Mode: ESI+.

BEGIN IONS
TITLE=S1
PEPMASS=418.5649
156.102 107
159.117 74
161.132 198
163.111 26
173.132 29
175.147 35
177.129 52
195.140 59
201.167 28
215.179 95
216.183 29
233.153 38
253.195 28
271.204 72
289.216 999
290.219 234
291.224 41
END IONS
By mass alone: 161.132 C12H17+, 159.117 C12H15+. It comes off at 12.7 min.

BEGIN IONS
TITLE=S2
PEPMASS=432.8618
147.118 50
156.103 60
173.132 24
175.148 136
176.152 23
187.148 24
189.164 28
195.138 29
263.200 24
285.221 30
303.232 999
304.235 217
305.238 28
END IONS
Best ion formula, uncertain: C16H5BrCl2NaO4+. Much of the strong signal is not assigned to this ion. It comes off at 13.2 min.

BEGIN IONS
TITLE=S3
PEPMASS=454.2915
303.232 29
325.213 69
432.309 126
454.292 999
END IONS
Best ion formula, uncertain: C26H41NNaO4+. It comes off at 13.5 min.

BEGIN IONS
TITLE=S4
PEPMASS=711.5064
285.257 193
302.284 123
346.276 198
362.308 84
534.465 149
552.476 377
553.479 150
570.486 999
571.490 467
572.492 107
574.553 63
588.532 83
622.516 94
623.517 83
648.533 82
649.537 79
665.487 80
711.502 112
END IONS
Tentatively the lipid PE-Cer 37:5;O3 (C39H71N2O7P, [M+H]+). Estimated probability 0.64. It comes off at 19.0 min.
Annotated peaks: 285.257 C21H33+; 302.284 C21H36N+; 346.276 C22H36NO2+; 362.308 C23H40NO2+; 570.486 C37H64NO3+; 574.553 C38H72NO2+; 588.532 C38H70NO3+; 623.517 C38H72O4P+; 711.502 precursor

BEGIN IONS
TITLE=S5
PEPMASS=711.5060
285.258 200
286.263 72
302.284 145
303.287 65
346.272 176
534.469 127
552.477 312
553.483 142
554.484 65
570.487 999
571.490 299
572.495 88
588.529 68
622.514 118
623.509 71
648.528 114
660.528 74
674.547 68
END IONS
Tentatively the lipid PE-Cer 37:5;O3 (C39H71N2O7P, [M+H]+). Estimated probability 0.64. It comes off at 19.0 min.
Annotated peaks: 285.258 C21H33+; 302.284 C21H36N+; 346.272 C22H36NO2+; 570.487 C37H64NO3+

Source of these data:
Species: Sorangium cellulosum
Instrument: maXis 4G
Sample: medium: A medium; method: SPL-MS2; extract: culture extract; strain: So ce38
Title: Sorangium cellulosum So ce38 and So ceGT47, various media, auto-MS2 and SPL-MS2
Keywords: myxobacteria, Sorangium cellulosum, SPL-MS2
Repository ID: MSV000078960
